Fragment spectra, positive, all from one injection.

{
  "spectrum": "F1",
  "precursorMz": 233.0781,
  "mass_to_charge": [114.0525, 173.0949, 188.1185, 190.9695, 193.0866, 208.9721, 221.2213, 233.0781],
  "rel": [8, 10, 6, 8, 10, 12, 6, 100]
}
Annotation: Tentative composition C11H14NaO4+. This scan alone may not settle the call. tR 1.0 min.

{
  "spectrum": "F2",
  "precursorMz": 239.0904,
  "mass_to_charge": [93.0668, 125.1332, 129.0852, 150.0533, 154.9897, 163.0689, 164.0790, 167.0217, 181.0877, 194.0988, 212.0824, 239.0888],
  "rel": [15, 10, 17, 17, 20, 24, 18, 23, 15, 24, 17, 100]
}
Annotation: Tentative composition C12H15O5+. This scan alone may not settle the call. tR 1.0 min.

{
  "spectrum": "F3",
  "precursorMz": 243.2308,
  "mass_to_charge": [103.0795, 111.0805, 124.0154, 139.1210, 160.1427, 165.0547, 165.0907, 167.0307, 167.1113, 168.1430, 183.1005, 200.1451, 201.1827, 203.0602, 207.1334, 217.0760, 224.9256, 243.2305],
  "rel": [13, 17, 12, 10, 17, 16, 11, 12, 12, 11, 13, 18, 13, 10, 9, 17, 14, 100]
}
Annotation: Tentative composition C15H31O2+. This scan alone may not settle the call. Much of the strong signal is not assigned to this ion. tR 1.1 min.

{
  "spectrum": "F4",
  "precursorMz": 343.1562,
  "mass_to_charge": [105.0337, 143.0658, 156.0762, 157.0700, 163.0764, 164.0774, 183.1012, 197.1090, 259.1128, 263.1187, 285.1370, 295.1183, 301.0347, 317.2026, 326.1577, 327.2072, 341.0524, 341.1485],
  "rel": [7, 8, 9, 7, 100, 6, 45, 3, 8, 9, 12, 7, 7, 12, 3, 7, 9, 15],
  "annotation": ["C7H5O+ benzoyl", "", "", "", "C10H11O2+ from *CC(C)OC(=O)c1ccccc1", "", "C10H15O3+", "", "C19H15O+ loss of CH8O4", "", "", "", "", "", "", "", "", ""]
}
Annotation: [M+H]+ of C20H22O5, probably Di(propylene glycol) dibenzoate, CC(COCC(C)OC(=O)c1ccccc1)OC(=O)c1ccccc1. This scan alone may not settle the call. Estimated probability 0.77. tR 1.1 min.
Structure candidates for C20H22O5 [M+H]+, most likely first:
  Di(propylene glycol) dibenzoate, CC(COCC(C)OC(=O)c1ccccc1)OC(=O)c1ccccc1 0.77
  2-(2-benzoyloxypropoxy)propyl benzoate, CC(COC(=O)c1ccccc1)OCC(C)OC(=O)c1ccccc1 0.03
  3-(3-benzoyloxypropoxy)propyl benzoate, O=C(OCCCOCCCOC(=O)c1ccccc1)c1ccccc1 0.03
  other 0.17

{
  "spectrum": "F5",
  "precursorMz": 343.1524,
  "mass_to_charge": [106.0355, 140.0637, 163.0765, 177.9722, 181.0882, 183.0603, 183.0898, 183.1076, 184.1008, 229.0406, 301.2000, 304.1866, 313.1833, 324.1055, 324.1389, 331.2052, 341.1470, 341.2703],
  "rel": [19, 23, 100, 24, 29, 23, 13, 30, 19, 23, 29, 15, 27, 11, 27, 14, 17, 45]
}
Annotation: Tentative composition C20H23O5+. Much of the strong signal is not assigned to this ion. tR 1.2 min.

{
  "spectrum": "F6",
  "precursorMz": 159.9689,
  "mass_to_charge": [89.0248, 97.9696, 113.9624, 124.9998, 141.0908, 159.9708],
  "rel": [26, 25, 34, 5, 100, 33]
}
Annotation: Reads as inorganic or metal-containing ion. This scan alone may not settle the call. Estimated probability 0.61. tR 1.3 min.

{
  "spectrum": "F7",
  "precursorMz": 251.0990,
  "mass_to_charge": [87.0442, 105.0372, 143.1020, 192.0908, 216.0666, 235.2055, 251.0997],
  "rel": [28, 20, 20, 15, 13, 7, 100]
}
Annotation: Tentative composition C10H16N2NaO4+. This scan alone may not settle the call. tR 1.4 min.

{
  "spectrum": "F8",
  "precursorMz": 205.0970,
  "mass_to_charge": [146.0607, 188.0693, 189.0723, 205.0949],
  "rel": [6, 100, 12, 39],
  "annotation": ["C9H8NO+ loss of C2H5NO", "C11H10NO2+ loss of NH3", "", "C11H13N2O2+ (precursor)"]
}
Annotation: [M+H]+ of C11H12N2O2, probably Tryptophan, NC(Cc1c[nH]c2ccccc12)C(=O)O. Estimated probability 0.77. tR 1.4 min.
Structure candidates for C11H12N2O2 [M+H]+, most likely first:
  Tryptophan, NC(Cc1c[nH]c2ccccc12)C(=O)O 0.77
  other 0.23

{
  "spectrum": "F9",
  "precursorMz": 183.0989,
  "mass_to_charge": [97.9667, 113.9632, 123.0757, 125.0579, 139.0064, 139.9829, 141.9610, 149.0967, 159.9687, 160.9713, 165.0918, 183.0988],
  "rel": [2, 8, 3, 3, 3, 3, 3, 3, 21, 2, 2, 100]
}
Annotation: Reads as inorganic or metal-containing ion. Estimated probability 0.80. tR 1.4 min.

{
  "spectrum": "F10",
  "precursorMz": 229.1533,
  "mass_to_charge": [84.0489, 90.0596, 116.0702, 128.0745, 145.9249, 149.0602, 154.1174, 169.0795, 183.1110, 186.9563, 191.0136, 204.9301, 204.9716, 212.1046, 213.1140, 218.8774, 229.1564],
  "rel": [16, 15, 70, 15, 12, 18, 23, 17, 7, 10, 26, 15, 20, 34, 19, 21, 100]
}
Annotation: The ion is C11H21N2O3+. This scan alone may not settle the call. tR 1.4 min.

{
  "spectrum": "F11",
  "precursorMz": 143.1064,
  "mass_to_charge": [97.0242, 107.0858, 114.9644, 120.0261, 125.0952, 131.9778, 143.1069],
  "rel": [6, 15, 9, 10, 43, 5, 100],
  "annotation": ["", "C8H11+ loss of 2 H2O", "", "", "C8H13O+ loss of H2O", "", "C8H15O2+ (precursor)"]
}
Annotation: Ion C8H15O2+, likely [M+H]+ of C8H14O2; structure open. Estimated probability 0.89. tR 1.5 min.
Structure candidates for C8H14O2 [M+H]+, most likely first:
  gamma-Octanolactone, CCCCC1CCC(=O)O1 0.30
  CCCC1CCCC(=O)O1 0.12
  Cyclohexyl acetate, CC(=O)OC1CCCCC1 0.06
  Octane-2,3-dione, CCCCCC(=O)C(C)=O 0.03
  other 0.49

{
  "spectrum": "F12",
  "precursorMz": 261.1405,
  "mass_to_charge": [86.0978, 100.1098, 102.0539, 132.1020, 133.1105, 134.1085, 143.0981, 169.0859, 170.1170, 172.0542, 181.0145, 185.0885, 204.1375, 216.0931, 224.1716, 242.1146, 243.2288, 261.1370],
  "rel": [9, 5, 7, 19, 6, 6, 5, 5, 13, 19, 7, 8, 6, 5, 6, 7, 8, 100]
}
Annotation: No confident match or formula. tR 1.6 min.

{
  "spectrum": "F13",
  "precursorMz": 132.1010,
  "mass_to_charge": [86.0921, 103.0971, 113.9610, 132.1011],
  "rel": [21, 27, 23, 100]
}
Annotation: The ion is C6H14NO2+. tR 1.6 min.

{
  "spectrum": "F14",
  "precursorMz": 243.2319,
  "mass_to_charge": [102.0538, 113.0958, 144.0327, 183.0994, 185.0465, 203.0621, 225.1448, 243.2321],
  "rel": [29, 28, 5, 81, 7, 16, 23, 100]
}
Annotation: Tentative composition C15H31O2+. tR 1.6 min.

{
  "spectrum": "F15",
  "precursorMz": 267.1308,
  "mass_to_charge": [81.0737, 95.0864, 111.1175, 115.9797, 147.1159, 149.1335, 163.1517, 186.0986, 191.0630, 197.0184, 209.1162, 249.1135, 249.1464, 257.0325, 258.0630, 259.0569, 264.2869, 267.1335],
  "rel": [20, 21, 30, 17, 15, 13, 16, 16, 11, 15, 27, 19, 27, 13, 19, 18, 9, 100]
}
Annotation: Fragments with one fitting formula: 111.1175 C8H15+, 95.0864 C7H11+. tR 1.7 min.

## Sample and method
Source: Homo sapiens
Mass spectrometer: maXis
Study design: Skin swabs from the faces of 6 volunteers were profiled by MS/MS before and during daily use of a facial cleanser. Samples came from several face locations at a washout baseline and at several times after first use and after 2 weeks of use. The design tests how the cleanser changes the skin chemistry over time.
Preparation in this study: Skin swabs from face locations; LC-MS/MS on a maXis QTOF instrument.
Run details: treatment: Colgate facial cleanser; material: facial skin swab; time: day 1, 8 hours after first use
Title: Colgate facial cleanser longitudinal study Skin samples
